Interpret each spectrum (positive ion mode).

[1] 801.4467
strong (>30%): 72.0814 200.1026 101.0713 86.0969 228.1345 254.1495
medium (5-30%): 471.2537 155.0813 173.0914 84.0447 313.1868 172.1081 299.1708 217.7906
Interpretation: Low-mass fragments fit 172.1081 C7H14N3O2+, 101.0713 C4H9N2O+, 86.0969 C5H12N+, 84.0447 C4H6NO+, 72.0814 C4H10N+. Commonly read as 86.0969 (leucine or isoleucine immonium), 84.0447 (glutamate or glutamine fragment), though other structures fit. No confident formula. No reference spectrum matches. Observed at 3.7 min.

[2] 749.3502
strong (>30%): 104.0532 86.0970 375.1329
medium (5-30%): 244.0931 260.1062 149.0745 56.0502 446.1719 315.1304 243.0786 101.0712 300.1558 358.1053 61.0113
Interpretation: Low-mass fragments fit 101.0712 C4H9N2O+, 86.0970 C5H12N+. Commonly read as 86.0970 (leucine or isoleucine immonium), though other structures fit. No confident formula. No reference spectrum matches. Observed at 3.7 min.

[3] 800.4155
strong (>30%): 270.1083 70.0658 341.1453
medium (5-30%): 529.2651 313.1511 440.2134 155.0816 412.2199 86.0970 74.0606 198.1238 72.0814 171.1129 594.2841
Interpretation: Low-mass fragments fit 171.1129 C8H15N2O2+, 155.0816 C7H11N2O2+, 86.0970 C5H12N+, 74.0606 C3H8NO+, 72.0814 C4H10N+, 70.0658 C4H8N+. Commonly read as 70.0658 (proline immonium), though other structures fit. No confident formula. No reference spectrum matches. Observed at 3.8 min.

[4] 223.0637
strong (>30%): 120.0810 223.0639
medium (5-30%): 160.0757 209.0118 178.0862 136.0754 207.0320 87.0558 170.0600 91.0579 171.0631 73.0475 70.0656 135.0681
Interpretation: Low-mass fragments fit 160.0757 C10H10NO+, 120.0810 C8H10N+, 70.0656 C4H8N+. Commonly read as 120.0810 (phenylalanine immonium), though other structures fit. No confident formula. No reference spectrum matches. Observed at 3.5 min.

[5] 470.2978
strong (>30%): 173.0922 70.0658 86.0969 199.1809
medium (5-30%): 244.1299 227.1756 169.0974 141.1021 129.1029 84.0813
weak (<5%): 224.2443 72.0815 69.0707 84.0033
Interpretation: Low-mass fragments fit 173.0922 C7H13N2O3+, 169.0974 C8H13N2O2+, 129.1029 C6H13N2O+, 86.0969 C5H12N+, 84.0813 C5H10N+, 70.0658 C4H8N+. Commonly read as 86.0969 (leucine or isoleucine immonium), 70.0658 (proline immonium), though other structures fit. No confident formula. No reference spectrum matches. Observed at 3.2 min.

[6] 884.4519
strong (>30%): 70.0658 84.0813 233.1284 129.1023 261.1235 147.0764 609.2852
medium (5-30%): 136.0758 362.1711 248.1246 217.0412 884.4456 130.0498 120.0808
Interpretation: Low-mass fragments fit 147.0764 C5H11N2O3+, 136.0758 C8H10NO+, 130.0498 C5H8NO3+, 129.1023 C6H13N2O+, 120.0808 C8H10N+, 84.0813 C5H10N+, 70.0658 C4H8N+. Commonly read as 136.0758 (tyrosine immonium), 84.0813 (lysine or pipecolate immonium), 70.0658 (proline immonium), though other structures fit. No confident formula. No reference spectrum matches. Observed at 3.7 min.

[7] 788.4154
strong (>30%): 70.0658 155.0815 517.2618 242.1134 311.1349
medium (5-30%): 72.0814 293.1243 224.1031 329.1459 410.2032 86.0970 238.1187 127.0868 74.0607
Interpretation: Low-mass fragments fit 155.0815 C7H11N2O2+, 127.0868 C6H11N2O+, 86.0970 C5H12N+, 74.0607 C3H8NO+, 72.0814 C4H10N+, 70.0658 C4H8N+. Commonly read as 86.0970 (leucine or isoleucine immonium), 70.0658 (proline immonium), though other structures fit. No confident formula. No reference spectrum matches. Observed at 3.4 min.

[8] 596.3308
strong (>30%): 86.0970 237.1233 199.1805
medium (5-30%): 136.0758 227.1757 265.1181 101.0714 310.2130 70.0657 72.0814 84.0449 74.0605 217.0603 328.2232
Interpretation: Low-mass fragments fit 136.0758 C8H10NO+, 101.0714 C4H9N2O+, 86.0970 C5H12N+, 84.0449 C4H6NO+, 74.0605 C3H8NO+, 72.0814 C4H10N+, 70.0657 C4H8N+. Commonly read as 136.0758 (tyrosine immonium), 86.0970 (leucine or isoleucine immonium), though other structures fit. No confident formula. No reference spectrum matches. Observed at 3.7 min.

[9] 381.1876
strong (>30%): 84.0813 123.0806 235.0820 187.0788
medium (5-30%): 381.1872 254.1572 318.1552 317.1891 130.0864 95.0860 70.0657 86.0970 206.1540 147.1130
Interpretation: Low-mass fragments fit 147.1130 C6H15N2O2+, 130.0864 C6H12NO2+, 123.0806 C8H11O+, 95.0860 C7H11+, 86.0970 C5H12N+, 84.0813 C5H10N+, 70.0657 C4H8N+. Commonly read as 84.0813 (lysine or pipecolate immonium), though other structures fit. No confident formula. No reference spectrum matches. Observed at 3.6 min.

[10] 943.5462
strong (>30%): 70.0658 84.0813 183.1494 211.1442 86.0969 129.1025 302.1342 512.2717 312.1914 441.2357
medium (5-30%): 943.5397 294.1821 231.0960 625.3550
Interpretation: Tentative composition C42H75N10O14+. Another ion of the same compound would help confirm this. (p = 0.56). Observed at 3.9 min.
Assigned peaks: 70.0658: C4H8N+ | 84.0813: C5H10N+ | 86.0969: C5H12N+ | 129.1025: C6H13N2O+ | 183.1494: C10H19N2O+ | 211.1442: C11H19N2O2+ | 294.1821: C15H24N3O3+ | 302.1342: C10H18N6O5+• | 312.1914: C13H24N6O3+• | 943.5397: C42H75N10O14+ precursor

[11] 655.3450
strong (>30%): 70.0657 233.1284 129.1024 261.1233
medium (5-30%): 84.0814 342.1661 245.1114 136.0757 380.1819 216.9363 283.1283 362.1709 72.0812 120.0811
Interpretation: Tentative composition C33H47N6O8+. (p = 0.56). Observed at 3.9 min.
Assigned peaks: 70.0657: C4H8N+ | 72.0812: C4H10N+ | 84.0814: C5H10N+ | 120.0811: C8H10N+ | 129.1024: C6H13N2O+ | 136.0757: C8H10NO+ | 233.1284: C13H17N2O2+ | 261.1233: C14H17N2O3+ | 283.1283: C11H17N5O4+• | 342.1661: C15H24N3O6+ | 362.1709: C16H22N6O4+• | 380.1819: C18H26N3O6+

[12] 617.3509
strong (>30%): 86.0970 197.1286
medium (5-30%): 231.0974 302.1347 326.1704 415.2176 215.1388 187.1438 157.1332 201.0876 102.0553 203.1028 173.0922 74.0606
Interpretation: Low-mass fragments fit 173.0922 C7H13N2O3+, 102.0553 C4H8NO2+, 86.0970 C5H12N+, 74.0606 C3H8NO+. Commonly read as 86.0970 (leucine or isoleucine immonium), though other structures fit. No confident formula. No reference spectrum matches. Observed at 3.6 min.

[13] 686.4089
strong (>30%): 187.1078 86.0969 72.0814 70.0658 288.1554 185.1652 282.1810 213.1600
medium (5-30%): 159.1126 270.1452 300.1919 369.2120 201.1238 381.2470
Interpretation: Tentative composition C31H56N7O10+. The call may need more than this one scan. (p = 0.54). Observed at 3.8 min.
Assigned peaks: 70.0658: C4H8N+ | 72.0814: C4H10N+ | 86.0969: C5H12N+ | 159.1126: C7H15N2O2+ | 185.1652: C10H21N2O+ | 187.1078: C8H15N2O3+ | 201.1238: C9H17N2O3+ | 213.1600: C11H21N2O2+ | 270.1452: C12H20N3O4+ | 282.1810: C12H22N6O2+• | 288.1554: C12H22N3O5+ | 300.1919: C14H26N3O4+ | 369.2120: C16H33O9+ | 381.2470: C14H33N6O6+

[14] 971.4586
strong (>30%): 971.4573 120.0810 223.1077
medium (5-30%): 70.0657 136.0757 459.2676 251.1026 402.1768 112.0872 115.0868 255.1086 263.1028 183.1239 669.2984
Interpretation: Low-mass fragments fit 136.0757 C8H10NO+, 120.0810 C8H10N+, 115.0868 C5H11N2O+, 112.0872 C5H10N3+, 70.0657 C4H8N+. Commonly read as 136.0757 (tyrosine immonium), 120.0810 (phenylalanine immonium), 70.0657 (proline immonium), though other structures fit. No confident formula. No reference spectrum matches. Observed at 3.8 min.

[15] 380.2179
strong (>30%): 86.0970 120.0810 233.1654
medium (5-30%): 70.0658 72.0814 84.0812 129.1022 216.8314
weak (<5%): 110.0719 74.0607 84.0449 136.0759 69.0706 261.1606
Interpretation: Tentatively Leu-Phe-Thr, CC(C)CC(N)C(=O)NC(Cc1ccccc1)C(=O)NC(C(=O)O)C(C)O or a related isomer (C19H29N3O5, [M+H]+). (p = 0.52). Observed at 3.4 min.
Assigned peaks: 70.0658: C4H8N+ | 72.0814: C4H10N+ | 74.0607: C3H8NO+ | 84.0812: C5H10N+ | 86.0970: C5H12N+ | 110.0719: C5H8N3+ | 120.0810: C8H10N+ | 129.1022: C6H13N2O+ | 233.1654: C14H21N2O+
Chance of each structure for C19H29N3O5 [M+H]+: Ile-Phe-Thr, CCC(C)C(N)C(=O)NC(Cc1ccccc1)C(=O)NC(C(=O)O)C(C)O (22%) | Leu-Phe-Thr, CC(C)CC(N)C(=O)NC(Cc1ccccc1)C(=O)NC(C(=O)O)C(C)O (19%) | other (59%)

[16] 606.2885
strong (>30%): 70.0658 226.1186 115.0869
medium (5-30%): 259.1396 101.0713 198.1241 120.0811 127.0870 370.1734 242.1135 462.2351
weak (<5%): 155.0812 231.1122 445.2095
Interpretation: Ion C27H40N7O9+, likely [M+H]+ of C27H39N7O9; structure open. (p = 0.77). Observed at 3.4 min.
Assigned peaks: 70.0658: C4H8N+ | 101.0713: C4H9N2O+ | 115.0869: C5H11N2O+ | 120.0811: C8H10N+ | 127.0870: C6H11N2O+ | 155.0812: C7H11N2O2+ | 198.1241: C9H16N3O2+ | 226.1186: C10H16N3O3+ | 242.1135: C10H16N3O4+ | 259.1396: C8H17N7O3+• | 370.1734: C15H24N5O6+ | 462.2351: C22H32N5O6+
Chance of each structure for C27H39N7O9 [M+H]+: CC(N)C(=O)NC(C)C(=O)N1CCCC1C(=O)NC(CCC(N)=O)C(=O)NCC(=O)NC(Cc1ccc(O)cc1)C(=O)O (in silico) (9%) | CC(O)C(NC(=O)CNC(=O)C(CCC(N)=O)NC(=O)C1CCCN1C(=O)C(N)Cc1ccccc1)C(=O)NCC(=O)O (in silico) (3%) | other (88%)

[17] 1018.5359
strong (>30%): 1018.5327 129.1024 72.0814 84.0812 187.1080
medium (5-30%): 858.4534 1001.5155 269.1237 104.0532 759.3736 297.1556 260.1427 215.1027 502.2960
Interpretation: Low-mass fragments fit 129.1024 C6H13N2O+, 84.0812 C5H10N+, 72.0814 C4H10N+. Commonly read as 84.0812 (lysine or pipecolate immonium), though other structures fit. No confident formula. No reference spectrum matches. Observed at 3.3 min.

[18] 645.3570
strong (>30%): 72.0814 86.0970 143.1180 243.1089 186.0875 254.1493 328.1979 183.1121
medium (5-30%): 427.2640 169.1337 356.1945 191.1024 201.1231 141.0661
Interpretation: Low-mass fragments fit 169.1337 C9H17N2O+, 143.1180 C7H15N2O+, 141.0661 C6H9N2O2+, 86.0970 C5H12N+, 72.0814 C4H10N+. Commonly read as 86.0970 (leucine or isoleucine immonium), though other structures fit. No confident formula. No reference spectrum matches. Observed at 3.5 min.

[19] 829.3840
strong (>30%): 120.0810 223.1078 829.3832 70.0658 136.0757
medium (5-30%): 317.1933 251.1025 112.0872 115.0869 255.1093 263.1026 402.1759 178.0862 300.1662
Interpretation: Low-mass fragments fit 136.0757 C8H10NO+, 120.0810 C8H10N+, 115.0869 C5H11N2O+, 112.0872 C5H10N3+, 70.0658 C4H8N+. Commonly read as 136.0757 (tyrosine immonium), 120.0810 (phenylalanine immonium), 70.0658 (proline immonium), though other structures fit. No confident formula. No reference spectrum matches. Observed at 3.6 min.

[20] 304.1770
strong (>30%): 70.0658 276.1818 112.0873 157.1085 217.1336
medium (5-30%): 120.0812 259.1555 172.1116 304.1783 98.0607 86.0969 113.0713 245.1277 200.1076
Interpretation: Tentatively N=C(N)NCCCC1NC(=O)C(Cc2ccccc2)NC1=O or a related isomer (C15H21N5O2, [M+H]+). (p = 0.62). Observed at 3.2 min.
Assigned peaks: 70.0658: C4H8N+ | 86.0969: C5H12N+ | 98.0607: C5H8NO+ | 112.0873: C5H10N3+ | 113.0713: C5H9N2O+ | 120.0812: C8H10N+ | 157.1085: C6H13N4O+ | 172.1116: C12H14N+ | 200.1076: C13H14NO+ | 217.1336: C13H17N2O+ | 245.1277: C12H15N5O+• | 259.1555: C14H19N4O+ | 276.1818: C14H22N5O+ | 304.1783: C15H22N5O2+ precursor
Chance of each structure for C15H21N5O2 [M+H]+: N=C(N)NCCCC1NC(=O)C(Cc2ccccc2)NC1=O (62%) | other (38%)

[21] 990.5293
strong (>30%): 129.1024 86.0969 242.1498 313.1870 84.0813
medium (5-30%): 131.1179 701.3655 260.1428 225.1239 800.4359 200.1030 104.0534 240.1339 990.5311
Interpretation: Low-mass fragments fit 131.1179 C6H15N2O+, 129.1024 C6H13N2O+, 86.0969 C5H12N+, 84.0813 C5H10N+. Commonly read as 86.0969 (leucine or isoleucine immonium), 84.0813 (lysine or pipecolate immonium), though other structures fit. No confident formula. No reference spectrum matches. Observed at 3.5 min.

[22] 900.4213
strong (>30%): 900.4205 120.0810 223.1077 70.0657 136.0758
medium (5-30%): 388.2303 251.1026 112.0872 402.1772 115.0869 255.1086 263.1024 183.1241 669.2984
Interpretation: Low-mass fragments fit 136.0758 C8H10NO+, 120.0810 C8H10N+, 115.0869 C5H11N2O+, 112.0872 C5H10N3+, 70.0657 C4H8N+. Commonly read as 136.0758 (tyrosine immonium), 120.0810 (phenylalanine immonium), 70.0657 (proline immonium), though other structures fit. No confident formula. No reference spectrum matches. Observed at 3.7 min.

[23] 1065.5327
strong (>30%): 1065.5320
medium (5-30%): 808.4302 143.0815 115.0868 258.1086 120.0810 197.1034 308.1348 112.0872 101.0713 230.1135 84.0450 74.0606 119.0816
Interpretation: Low-mass fragments fit 143.0815 C6H11N2O2+, 120.0810 C8H10N+, 119.0816 C4H11N2O2+, 115.0868 C5H11N2O+, 112.0872 C5H10N3+, 101.0713 C4H9N2O+, 84.0450 C4H6NO+, 74.0606 C3H8NO+. Commonly read as 120.0810 (phenylalanine immonium), 84.0450 (glutamate or glutamine fragment), though other structures fit. No confident formula. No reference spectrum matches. Observed at 3.6 min.

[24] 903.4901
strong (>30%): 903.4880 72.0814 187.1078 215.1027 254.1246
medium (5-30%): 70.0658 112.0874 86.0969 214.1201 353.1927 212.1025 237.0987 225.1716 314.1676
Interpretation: Low-mass fragments fit 112.0874 C5H10N3+, 86.0969 C5H12N+, 72.0814 C4H10N+, 70.0658 C4H8N+. Commonly read as 86.0969 (leucine or isoleucine immonium), 70.0658 (proline immonium), though other structures fit. No confident formula. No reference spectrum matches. Observed at 3.3 min.

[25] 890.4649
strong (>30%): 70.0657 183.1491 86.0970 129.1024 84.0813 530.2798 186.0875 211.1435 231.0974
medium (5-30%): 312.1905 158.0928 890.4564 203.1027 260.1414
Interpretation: Low-mass fragments fit 158.0928 C6H12N3O2+, 129.1024 C6H13N2O+, 86.0970 C5H12N+, 84.0813 C5H10N+, 70.0657 C4H8N+. Commonly read as 86.0970 (leucine or isoleucine immonium), 84.0813 (lysine or pipecolate immonium), 70.0657 (proline immonium), though other structures fit. No confident formula. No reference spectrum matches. Observed at 3.5 min.

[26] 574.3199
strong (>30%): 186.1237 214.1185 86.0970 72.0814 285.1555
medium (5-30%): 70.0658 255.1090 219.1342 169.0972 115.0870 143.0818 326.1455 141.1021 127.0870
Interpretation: Low-mass fragments fit 169.0972 C8H13N2O2+, 143.0818 C6H11N2O2+, 127.0870 C6H11N2O+, 115.0870 C5H11N2O+, 86.0970 C5H12N+, 72.0814 C4H10N+. Commonly read as 86.0970 (leucine or isoleucine immonium), though other structures fit. No confident formula. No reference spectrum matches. Observed at 3.8 min.

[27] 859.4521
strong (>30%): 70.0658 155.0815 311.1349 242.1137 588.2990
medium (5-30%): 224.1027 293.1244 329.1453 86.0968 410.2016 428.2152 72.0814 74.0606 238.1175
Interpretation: Low-mass fragments fit 155.0815 C7H11N2O2+, 86.0968 C5H12N+, 74.0606 C3H8NO+, 72.0814 C4H10N+, 70.0658 C4H8N+. Commonly read as 86.0968 (leucine or isoleucine immonium), 70.0658 (proline immonium), though other structures fit. No confident formula. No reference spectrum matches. Observed at 3.6 min.

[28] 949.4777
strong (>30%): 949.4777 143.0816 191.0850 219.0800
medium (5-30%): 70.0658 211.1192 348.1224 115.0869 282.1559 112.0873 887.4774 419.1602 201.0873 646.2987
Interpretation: Low-mass fragments fit 143.0816 C6H11N2O2+, 115.0869 C5H11N2O+, 112.0873 C5H10N3+. No confident formula. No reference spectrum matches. Observed at 3.4 min.

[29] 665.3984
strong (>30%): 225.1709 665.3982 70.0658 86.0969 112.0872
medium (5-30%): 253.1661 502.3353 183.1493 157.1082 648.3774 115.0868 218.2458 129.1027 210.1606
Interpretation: Low-mass fragments fit 129.1027 C6H13N2O+, 115.0868 C5H11N2O+, 112.0872 C5H10N3+, 86.0969 C5H12N+, 70.0658 C4H8N+. Commonly read as 86.0969 (leucine or isoleucine immonium), 70.0658 (proline immonium), though other structures fit. No confident formula. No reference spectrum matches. Observed at 3.5 min.

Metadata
Sample origin: Chlorogloeopsis fritschii PCC 6912
Mass spectrometer: Q Exactive HF
Extract: solid phase extraction
Setting: shaking flask culture
Material: culture supernatant
Data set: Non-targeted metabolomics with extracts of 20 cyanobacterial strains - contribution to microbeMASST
